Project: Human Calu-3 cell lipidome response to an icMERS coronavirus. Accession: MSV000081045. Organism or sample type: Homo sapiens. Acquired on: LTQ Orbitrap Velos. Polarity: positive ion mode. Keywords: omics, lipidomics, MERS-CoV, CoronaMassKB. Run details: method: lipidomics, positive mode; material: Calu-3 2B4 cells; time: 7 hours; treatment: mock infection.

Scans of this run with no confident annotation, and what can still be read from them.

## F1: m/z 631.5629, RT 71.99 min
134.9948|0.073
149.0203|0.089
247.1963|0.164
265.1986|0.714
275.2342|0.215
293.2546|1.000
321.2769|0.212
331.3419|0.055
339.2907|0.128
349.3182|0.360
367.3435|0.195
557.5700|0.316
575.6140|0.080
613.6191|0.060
The ion is C41H75O4+. This scan alone may not settle the call.

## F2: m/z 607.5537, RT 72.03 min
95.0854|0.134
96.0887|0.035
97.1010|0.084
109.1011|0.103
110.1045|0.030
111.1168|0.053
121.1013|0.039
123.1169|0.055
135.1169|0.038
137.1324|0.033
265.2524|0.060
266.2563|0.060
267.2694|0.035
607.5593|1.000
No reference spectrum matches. Ranked ion formulas (unconfirmed): C41H71N2O+ (score 0.15, explains 67%). By mass alone: 137.1324 C10H17+, 135.1169 C10H15+, 123.1169 C9H15+, 121.1013 C9H13+, 111.1168 C8H15+, 109.1011 C8H13+, 97.1010 C7H13+, 95.0854 C7H11+.

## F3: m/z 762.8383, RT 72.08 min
184.0735|0.042
268.3003|0.048 <C18H38N+>
296.3315|0.093 <C20H42N+>
450.5040|0.040 <C31H64N+>
492.5507|0.038 <C34H70N+>
506.5662|0.534 <C35H72N+>
507.5691|0.162
510.5611|0.051 <C34H72NO+>
534.5973|0.262 <C37H76N+>
535.6010|0.088
590.6602|0.027 <C41H84N+>
744.8334|0.184 <C52H106N+>
745.8364|0.097
762.8430|1.000 <precursor>
Tentatively hexadecyl-hydroxy-dioctadecylazanium, CCCCCCCCCCCCCCCCCC[N+](O)(CCCCCCCCCCCCCCCC)CCCCCCCCCCCCCCCCCC or a related isomer (C52H108NO, [M]+).
Candidates for C52H108NO [M]+, with the chance of each: 67% hexadecyl-hydroxy-dioctadecylazanium, CCCCCCCCCCCCCCCCCC[N+](O)(CCCCCCCCCCCCCCCC)CCCCCCCCCCCCCCCCCC; 33% other

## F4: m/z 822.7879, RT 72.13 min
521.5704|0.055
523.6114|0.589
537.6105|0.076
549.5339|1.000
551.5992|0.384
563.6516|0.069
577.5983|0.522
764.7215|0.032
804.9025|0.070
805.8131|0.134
Tentative composition C52H104NO5+.

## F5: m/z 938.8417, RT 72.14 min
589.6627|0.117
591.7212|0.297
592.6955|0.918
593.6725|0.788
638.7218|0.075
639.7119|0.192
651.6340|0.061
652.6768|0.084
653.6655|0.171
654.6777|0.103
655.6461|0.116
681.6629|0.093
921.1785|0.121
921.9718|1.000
Tentative composition C61H110NO5+. What was isolated is the M+2 isotope of that ion.

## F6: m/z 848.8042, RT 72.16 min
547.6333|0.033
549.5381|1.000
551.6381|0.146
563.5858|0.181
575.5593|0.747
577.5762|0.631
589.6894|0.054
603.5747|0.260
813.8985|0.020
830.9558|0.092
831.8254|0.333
Tentative composition C54H106NO5+. This scan alone may not settle the call.

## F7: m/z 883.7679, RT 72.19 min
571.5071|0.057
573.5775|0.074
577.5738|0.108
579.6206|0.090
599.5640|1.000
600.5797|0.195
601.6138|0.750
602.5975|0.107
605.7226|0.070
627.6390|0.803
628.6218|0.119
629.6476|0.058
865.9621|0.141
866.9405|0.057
Tentative composition C55H104NaO6+. This scan alone may not settle the call.

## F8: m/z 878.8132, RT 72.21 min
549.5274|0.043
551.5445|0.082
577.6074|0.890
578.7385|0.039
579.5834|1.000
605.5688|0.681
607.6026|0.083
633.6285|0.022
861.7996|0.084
Tentative composition C55H108NO6+. This scan alone may not settle the call.

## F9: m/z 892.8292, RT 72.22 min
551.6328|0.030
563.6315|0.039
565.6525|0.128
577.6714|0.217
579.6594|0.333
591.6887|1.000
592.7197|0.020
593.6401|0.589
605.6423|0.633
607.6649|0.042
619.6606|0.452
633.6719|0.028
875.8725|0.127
Tentative composition C56H110NO6+. This scan alone may not settle the call.

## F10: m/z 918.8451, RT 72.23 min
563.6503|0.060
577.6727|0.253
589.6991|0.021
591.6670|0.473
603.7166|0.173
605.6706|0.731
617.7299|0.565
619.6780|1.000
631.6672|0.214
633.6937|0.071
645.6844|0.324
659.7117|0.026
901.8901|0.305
Tentative composition C58H112NO6+.

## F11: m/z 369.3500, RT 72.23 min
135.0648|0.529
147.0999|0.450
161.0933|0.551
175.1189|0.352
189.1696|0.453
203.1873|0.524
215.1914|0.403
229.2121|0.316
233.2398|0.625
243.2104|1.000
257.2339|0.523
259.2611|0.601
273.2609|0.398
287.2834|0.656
Tentative composition C27H45+. Much of the strong signal is not assigned to this ion.

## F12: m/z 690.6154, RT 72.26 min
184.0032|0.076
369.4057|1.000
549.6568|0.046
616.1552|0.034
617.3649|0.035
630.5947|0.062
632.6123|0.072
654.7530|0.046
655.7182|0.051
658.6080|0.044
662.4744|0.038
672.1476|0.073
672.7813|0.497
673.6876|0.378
Tentative composition C47H80NO2+. This scan alone may not settle the call.

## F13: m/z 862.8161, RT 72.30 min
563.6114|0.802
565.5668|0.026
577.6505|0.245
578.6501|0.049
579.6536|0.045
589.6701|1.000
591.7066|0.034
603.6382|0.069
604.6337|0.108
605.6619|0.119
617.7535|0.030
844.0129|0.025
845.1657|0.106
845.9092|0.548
Tentative composition C55H108NO5+. This scan alone may not settle the call.

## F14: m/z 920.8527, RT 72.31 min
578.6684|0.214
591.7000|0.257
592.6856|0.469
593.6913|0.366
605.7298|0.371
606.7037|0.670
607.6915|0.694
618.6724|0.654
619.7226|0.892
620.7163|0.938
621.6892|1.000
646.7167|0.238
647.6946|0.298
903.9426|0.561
Tentative composition C58H112NO6+. What was isolated is the M+2 isotope of that ion.

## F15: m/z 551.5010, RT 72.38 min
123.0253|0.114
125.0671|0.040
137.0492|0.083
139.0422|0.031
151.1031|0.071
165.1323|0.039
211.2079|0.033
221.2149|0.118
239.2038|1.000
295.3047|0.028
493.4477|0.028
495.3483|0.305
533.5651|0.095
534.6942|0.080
Tentative composition C35H67O4+. This scan alone may not settle the call.

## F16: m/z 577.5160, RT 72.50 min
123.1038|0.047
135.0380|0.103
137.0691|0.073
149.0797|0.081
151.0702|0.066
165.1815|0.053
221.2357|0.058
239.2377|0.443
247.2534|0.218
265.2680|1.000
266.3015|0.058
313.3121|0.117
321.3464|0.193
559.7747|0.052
The ion is C37H69O4+. This scan alone may not settle the call.

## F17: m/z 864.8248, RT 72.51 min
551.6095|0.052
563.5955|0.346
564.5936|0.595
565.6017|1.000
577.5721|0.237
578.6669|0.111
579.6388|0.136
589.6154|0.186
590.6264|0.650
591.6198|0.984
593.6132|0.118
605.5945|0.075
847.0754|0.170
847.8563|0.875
Tentative composition C55H108NO5+. What was isolated is the M+2 isotope of that ion.

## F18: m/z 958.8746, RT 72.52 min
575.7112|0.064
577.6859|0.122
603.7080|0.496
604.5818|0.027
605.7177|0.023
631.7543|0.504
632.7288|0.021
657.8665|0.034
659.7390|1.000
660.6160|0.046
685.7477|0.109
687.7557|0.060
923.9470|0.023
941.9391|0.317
Tentative composition C61H116NO6+.

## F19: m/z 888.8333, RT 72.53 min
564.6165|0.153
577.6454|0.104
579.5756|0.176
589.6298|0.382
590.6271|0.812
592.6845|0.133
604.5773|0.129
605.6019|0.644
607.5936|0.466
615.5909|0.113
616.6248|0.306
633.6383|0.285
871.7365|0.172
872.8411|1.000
Tentative composition C57H110NO5+.

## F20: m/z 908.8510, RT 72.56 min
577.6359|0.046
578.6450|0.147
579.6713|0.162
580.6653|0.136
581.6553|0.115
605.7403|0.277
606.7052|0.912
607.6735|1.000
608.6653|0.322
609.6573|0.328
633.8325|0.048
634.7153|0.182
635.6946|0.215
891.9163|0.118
Tentative composition C57H112NO6+. What was isolated is the M+2 isotope of that ion.

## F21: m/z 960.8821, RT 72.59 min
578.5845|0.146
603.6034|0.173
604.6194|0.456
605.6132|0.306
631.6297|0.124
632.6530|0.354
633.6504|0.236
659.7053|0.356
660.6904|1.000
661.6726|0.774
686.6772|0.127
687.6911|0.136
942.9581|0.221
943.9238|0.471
Tentative composition C61H116NO6+. What was isolated is the M+2 isotope of that ion.

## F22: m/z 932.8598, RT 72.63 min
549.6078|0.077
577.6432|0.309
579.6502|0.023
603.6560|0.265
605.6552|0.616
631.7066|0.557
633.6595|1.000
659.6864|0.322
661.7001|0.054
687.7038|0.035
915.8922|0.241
Tentative composition C59H114NO6+. This scan alone may not settle the call.

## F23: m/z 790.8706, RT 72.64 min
184.0737|0.006
296.3318|0.008 <C20H42N+>
478.5358|0.005
506.5664|0.009 <C35H72N+>
520.5823|0.010 <C36H74N+>
534.5980|0.152 <C37H76N+>
535.6016|0.057
536.6042|0.006
538.5927|0.012 <C36H76NO+>
562.6287|0.012 <C39H80N+>
772.8648|0.044 <C54H110N+>
773.8694|0.026
774.8741|0.005
790.8745|1.000 <precursor>
Tentatively N,N-dioctadecyloctadecan-1-amine oxide, CCCCCCCCCCCCCCCCCC[N+]([O-])(CCCCCCCCCCCCCCCCCC)CCCCCCCCCCCCCCCCCC or a related isomer (C54H111NO, [M+H]+).
Candidates for C54H111NO [M+H]+, with the chance of each: 60% N,N-dioctadecyloctadecan-1-amine oxide, CCCCCCCCCCCCCCCCCC[N+]([O-])(CCCCCCCCCCCCCCCCCC)CCCCCCCCCCCCCCCCCC; 40% other

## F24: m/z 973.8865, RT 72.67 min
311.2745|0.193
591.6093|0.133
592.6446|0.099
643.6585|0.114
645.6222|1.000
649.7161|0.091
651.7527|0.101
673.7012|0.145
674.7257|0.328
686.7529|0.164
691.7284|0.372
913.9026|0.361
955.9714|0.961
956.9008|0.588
Tentative composition C61H117N2O6+. This ion alone may not settle the call.

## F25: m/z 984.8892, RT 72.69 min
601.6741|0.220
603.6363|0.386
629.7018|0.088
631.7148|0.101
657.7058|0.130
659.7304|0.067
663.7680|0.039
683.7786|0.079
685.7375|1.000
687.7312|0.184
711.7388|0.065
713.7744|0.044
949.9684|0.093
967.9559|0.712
Tentative composition C63H118NO6+. This scan alone may not settle the call.

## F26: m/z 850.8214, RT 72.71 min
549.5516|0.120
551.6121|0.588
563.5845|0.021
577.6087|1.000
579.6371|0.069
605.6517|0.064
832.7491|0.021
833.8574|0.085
Tentative composition C54H108NO5+. This scan alone may not settle the call.

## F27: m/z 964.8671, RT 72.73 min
311.2780|0.035
609.6934|0.024
619.7119|1.000 <C44H91+>
625.6650|0.079 <C45H85+>
637.6511|0.030
651.6901|0.024
653.6936|0.025
665.7262|0.043
679.6694|0.062
681.7344|0.073
682.7310|0.032
691.7337|0.058 <C47H95O2+>
707.7411|0.062 <C51H95+>
947.9590|0.434
Tentative composition C63H114NO5+.

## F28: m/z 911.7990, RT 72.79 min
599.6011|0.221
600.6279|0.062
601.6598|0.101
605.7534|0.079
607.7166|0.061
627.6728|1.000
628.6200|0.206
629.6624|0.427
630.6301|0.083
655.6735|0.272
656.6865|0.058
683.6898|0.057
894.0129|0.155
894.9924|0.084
The ion is C57H108NaO6+. This scan alone may not settle the call.

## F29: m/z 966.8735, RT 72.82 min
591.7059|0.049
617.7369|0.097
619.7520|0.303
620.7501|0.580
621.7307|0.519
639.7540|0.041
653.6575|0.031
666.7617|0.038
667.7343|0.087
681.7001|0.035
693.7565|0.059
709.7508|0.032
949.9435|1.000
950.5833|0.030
Tentative composition C63H114NO5+. What was isolated is the M+2 isotope of that ion.
